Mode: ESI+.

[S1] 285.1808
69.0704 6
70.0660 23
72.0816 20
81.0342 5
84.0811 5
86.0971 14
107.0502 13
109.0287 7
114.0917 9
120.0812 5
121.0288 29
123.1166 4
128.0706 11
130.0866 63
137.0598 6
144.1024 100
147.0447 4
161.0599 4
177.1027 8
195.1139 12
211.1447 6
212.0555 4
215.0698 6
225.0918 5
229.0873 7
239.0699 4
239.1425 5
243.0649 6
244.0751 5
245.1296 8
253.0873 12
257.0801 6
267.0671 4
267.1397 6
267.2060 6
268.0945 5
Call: Ion formula probably C14H25N2O4+. Retention 9.8 min.
Peaks: 69.0704 C5H9+; 70.0660 C4H8N+; 72.0816 C4H10N+; 81.0342 C5H5O+; 84.0811 C5H10N+; 86.0971 C5H12N+; 107.0502 C7H7O+; 109.0287 C6H5O2+; 114.0917 C6H12NO+; 120.0812 C8H10N+; 121.0288 C7H5O2+; 128.0706 C6H10NO2+; 130.0866 C6H12NO2+; 137.0598 C8H9O2+; 144.1024 C7H14NO2+; 147.0447 C9H7O2+; 195.1139 C10H15N2O2+; 211.1447 C11H19N2O2+

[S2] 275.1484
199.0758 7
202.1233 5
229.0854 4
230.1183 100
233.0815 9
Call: Likely calcium adduct ion: CaC8H26N3O3Na+. Retention 9.8 min.

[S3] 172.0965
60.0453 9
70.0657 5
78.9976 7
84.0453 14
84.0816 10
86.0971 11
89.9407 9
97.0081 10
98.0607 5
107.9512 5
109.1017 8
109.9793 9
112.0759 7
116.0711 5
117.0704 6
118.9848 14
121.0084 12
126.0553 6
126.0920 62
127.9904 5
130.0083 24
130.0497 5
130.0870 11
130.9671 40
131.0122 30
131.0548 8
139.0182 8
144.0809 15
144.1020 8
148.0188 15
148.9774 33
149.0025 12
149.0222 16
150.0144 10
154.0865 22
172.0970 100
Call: Ion C8H14NO3+, likely [M+H]+ of C8H13NO3; structure open. Retention 9.8 min.

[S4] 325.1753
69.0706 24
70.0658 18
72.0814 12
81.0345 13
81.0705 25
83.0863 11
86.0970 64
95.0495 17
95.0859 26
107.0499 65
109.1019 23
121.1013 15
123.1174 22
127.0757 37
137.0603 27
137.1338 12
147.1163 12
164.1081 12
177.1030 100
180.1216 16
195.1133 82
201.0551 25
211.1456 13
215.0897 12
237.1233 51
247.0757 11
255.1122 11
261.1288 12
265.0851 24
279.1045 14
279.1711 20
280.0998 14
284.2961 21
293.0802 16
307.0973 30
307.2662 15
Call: Ion formula probably C16H25N2O5+. This scan alone may not settle the call. Retention 9.8 min.
Peaks: 69.0706 C5H9+; 70.0658 C4H8N+; 72.0814 C4H10N+; 81.0345 C5H5O+; 81.0705 C6H9+; 83.0863 C6H11+; 86.0970 C5H12N+; 95.0495 C6H7O+; 95.0859 C7H11+; 107.0499 C7H7O+; 109.1019 C8H13+; 121.1013 C9H13+; 123.1174 C9H15+; 127.0757 C7H11O2+; 137.0603 C8H9O2+; 137.1338 C10H17+; 164.1081 C10H14NO+; 177.1030 C10H13N2O+; 195.1133 C10H15N2O2+; 211.1456 C11H19N2O2+; 255.1122 C12H17NO5+•; 279.1711 C15H23N2O3+

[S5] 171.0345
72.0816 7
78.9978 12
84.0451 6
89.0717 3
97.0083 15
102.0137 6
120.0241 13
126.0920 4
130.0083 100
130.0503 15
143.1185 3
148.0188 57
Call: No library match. No confident formula. Fragments with one fitting formula: 84.0451 C4H6NO+. Retention 9.8 min.

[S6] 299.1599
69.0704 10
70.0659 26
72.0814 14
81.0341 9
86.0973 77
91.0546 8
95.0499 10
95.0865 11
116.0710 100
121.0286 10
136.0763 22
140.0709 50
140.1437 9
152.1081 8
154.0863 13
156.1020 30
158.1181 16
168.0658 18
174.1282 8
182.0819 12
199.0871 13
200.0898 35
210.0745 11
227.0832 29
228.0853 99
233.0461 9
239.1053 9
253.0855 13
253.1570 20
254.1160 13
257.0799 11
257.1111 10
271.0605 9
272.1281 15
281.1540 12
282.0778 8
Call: Ion C14H23N2O5+, likely [M+H]+ of C14H22N2O5; structure open. Retention 9.8 min.
Peaks: 69.0704 C5H9+; 70.0659 C4H8N+; 72.0814 C4H10N+; 81.0341 C5H5O+; 86.0973 C5H12N+; 91.0546 C7H7+; 95.0499 C6H7O+; 95.0865 C7H11+; 116.0710 C5H10NO2+; 121.0286 C7H5O2+; 136.0763 C8H10NO+; 140.0709 C7H10NO2+; 140.1437 C9H18N+; 152.1081 C9H14NO+; 154.0863 C8H12NO2+; 156.1020 C8H14NO2+; 158.1181 C8H16NO2+; 168.0658 C8H10NO3+; 174.1282 C12H16N+; 182.0819 C9H12NO3+; 199.0871 C12H11N2O+; 254.1160 C13H18O5+•

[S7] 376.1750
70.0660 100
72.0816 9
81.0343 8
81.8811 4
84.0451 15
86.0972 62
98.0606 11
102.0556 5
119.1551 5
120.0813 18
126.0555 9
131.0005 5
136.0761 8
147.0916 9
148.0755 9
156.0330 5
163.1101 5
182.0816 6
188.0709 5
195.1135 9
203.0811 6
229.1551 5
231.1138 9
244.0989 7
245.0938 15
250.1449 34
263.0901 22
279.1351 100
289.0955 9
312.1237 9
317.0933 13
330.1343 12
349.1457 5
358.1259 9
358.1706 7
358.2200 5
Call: Reads as metal adduct ion. Retention 9.8 min.

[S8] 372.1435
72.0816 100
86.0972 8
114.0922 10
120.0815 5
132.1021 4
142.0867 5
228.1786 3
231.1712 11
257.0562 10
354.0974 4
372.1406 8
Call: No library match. No confident formula. Fragments with one fitting formula: 142.0867 C7H12NO2+, 114.0922 C6H12NO+, 86.0972 C5H12N+, 72.0816 C4H10N+. Retention 9.8 min.

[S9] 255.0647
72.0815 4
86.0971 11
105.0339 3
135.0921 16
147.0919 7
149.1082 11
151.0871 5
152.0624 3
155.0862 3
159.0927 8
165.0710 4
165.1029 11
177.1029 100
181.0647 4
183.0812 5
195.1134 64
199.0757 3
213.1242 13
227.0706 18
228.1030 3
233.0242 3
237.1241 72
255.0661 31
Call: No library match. No confident formula. Mass differences fit CO to 227.0706. Fragments with one fitting formula: 147.0919 C9H11N2+, 135.0921 C8H11N2+, 86.0971 C5H12N+. Retention 9.8 min.

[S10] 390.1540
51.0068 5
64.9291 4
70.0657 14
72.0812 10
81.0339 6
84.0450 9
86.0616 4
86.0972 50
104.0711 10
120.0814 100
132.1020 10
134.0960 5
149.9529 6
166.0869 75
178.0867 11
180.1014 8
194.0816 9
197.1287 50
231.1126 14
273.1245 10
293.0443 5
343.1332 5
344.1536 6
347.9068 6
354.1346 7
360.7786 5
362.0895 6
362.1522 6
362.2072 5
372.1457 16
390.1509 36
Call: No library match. No confident formula. Mass differences fit H2O to 372.1457. Fragments with one fitting formula: 120.0814 C8H10N+, 104.0711 C4H10NO2+, 86.0972 C5H12N+, 84.0450 C4H6NO+, 81.0339 C5H5O+, 72.0812 C4H10N+, 70.0657 C4H8N+. Commonly read as 120.0814 (phenylalanine immonium), 86.0972 (leucine or isoleucine immonium), though other structures fit. Retention 9.8 min.

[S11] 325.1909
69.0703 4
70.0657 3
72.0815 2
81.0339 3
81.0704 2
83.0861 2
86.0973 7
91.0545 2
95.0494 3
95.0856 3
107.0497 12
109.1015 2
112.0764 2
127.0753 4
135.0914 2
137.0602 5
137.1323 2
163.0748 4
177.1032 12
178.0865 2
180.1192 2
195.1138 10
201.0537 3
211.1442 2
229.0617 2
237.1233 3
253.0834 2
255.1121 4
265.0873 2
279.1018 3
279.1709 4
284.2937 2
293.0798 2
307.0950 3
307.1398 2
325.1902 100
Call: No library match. Candidate ion formulas, none certain: C20H25N2O2+, score 0.34. Fragments with one fitting formula: 112.0764 C6H10NO+, 109.1015 C8H13+, 107.0497 C7H7O+, 95.0856 C7H11+, 95.0494 C6H7O+, 91.0545 C7H7+, 86.0973 C5H12N+, 83.0861 C6H11+, 81.0704 C6H9+, 81.0339 C5H5O+, 72.0815 C4H10N+, 70.0657 C4H8N+, 69.0703 C5H9+. Commonly read as 86.0973 (leucine or isoleucine immonium), 70.0657 (proline immonium), though other structures fit. Retention 9.8 min.

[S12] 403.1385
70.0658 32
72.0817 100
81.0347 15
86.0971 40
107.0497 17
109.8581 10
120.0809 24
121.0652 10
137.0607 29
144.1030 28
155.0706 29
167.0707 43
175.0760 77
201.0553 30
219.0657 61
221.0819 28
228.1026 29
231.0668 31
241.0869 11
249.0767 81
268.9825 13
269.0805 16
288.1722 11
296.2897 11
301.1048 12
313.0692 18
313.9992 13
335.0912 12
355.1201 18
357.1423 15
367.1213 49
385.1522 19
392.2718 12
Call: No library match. No confident formula. Mass differences fit C6H10O5 to 241.0869. Fragments with one fitting formula: 155.0706 C8H11O3+, 144.1030 C7H14NO2+, 137.0607 C8H9O2+, 121.0652 C8H9O+, 120.0809 C8H10N+, 107.0497 C7H7O+, 86.0971 C5H12N+, 70.0658 C4H8N+. Commonly read as 120.0809 (phenylalanine immonium), 86.0971 (leucine or isoleucine immonium), 70.0658 (proline immonium), though other structures fit. Retention 9.8 min.

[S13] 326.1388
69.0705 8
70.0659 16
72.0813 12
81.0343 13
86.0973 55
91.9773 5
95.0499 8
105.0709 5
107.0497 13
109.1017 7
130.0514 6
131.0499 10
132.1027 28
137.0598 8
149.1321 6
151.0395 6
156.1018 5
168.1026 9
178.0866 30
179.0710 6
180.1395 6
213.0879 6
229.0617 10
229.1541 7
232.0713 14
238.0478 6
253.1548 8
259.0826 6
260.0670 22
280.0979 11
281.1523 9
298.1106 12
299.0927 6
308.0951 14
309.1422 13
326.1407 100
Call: Ion formula probably C19H20NO4+. This scan alone may not settle the call. Retention 9.8 min.
Peaks: 69.0705 C5H9+; 70.0659 C4H8N+; 72.0813 C4H10N+; 81.0343 C5H5O+; 86.0973 C5H12N+; 95.0499 C6H7O+; 105.0709 C8H9+; 107.0497 C7H7O+; 109.1017 C8H13+; 130.0514 C5H8NO3+; 131.0499 C9H7O+; 137.0598 C8H9O2+; 151.0395 C8H7O3+; 156.1018 C8H14NO2+; 168.1026 C9H14NO2+; 178.0866 C10H12NO2+; 179.0710 C10H11O3+; 280.0979 C17H14NO3+; 326.1407 C19H20NO4+ precursor

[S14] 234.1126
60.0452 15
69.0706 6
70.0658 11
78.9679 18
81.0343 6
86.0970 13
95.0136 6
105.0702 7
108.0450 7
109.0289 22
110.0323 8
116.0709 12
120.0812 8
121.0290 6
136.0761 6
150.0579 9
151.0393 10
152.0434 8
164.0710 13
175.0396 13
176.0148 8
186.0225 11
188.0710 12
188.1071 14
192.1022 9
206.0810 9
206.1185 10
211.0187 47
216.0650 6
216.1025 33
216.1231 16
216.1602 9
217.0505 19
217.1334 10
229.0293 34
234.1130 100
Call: Ion formula probably C13H16NO3+. May be an in-source fragment. Retention 9.8 min.
Peaks: 60.0452 C2H6NO+; 69.0706 C5H9+; 70.0658 C4H8N+; 81.0343 C5H5O+; 86.0970 C5H12N+; 95.0136 C5H3O2+; 105.0702 C8H9+; 108.0450 C6H6NO+; 109.0289 C6H5O2+; 116.0709 C5H10NO2+; 120.0812 C8H10N+; 121.0290 C7H5O2+; 136.0761 C8H10NO+; 151.0393 C8H7O3+; 164.0710 C9H10NO2+; 175.0396 C10H7O3+; 188.0710 C11H10NO2+; 188.1071 C12H14NO+; 192.1022 C11H14NO2+; 206.1185 C12H16NO2+; 216.1025 C13H14NO2+; 234.1130 C13H16NO3+ precursor

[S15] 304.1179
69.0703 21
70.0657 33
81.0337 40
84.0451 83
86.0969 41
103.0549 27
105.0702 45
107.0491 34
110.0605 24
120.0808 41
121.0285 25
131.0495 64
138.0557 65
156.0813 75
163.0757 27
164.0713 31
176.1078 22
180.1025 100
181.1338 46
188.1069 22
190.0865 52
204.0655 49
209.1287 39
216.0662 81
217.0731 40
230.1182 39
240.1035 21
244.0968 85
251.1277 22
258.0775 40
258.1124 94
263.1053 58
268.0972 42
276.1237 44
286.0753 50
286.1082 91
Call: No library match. No confident formula. Mass differences fit H2O to 286.1082, CO to 276.1237, 2 H2O to 268.0972, C2H6O to 258.0775. Fragments with one fitting formula: 156.0813 C11H10N+, 138.0557 C7H8NO2+, 120.0808 C8H10N+, 110.0605 C6H8NO+, 105.0702 C8H9+, 103.0549 C8H7+, 86.0969 C5H12N+, 84.0451 C4H6NO+, 81.0337 C5H5O+, 70.0657 C4H8N+, 69.0703 C5H9+. Commonly read as 120.0808 (phenylalanine immonium), 86.0969 (leucine or isoleucine immonium), 84.0451 (glutamate or glutamine fragment), though other structures fit. Retention 9.8 min.

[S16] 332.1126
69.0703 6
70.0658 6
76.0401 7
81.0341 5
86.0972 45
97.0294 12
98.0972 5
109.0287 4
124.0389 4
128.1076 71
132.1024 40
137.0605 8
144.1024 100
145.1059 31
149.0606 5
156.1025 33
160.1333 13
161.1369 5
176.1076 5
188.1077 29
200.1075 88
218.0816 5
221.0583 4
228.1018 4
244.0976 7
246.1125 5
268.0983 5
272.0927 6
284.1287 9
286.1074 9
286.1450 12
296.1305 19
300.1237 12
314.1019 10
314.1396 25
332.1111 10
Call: Ion C17H18NO6+, likely [M+H]+ of C17H17NO6; structure open. Retention 9.8 min.

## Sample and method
Source given for the study: cereal vinegar sediment (food)
Acquired on: Q Exactive HF-X
Material: cereal vinegar sediment
Extract: 80% methanol
Method: positive mode, HSS T3, Q Exactive HF-X
Study: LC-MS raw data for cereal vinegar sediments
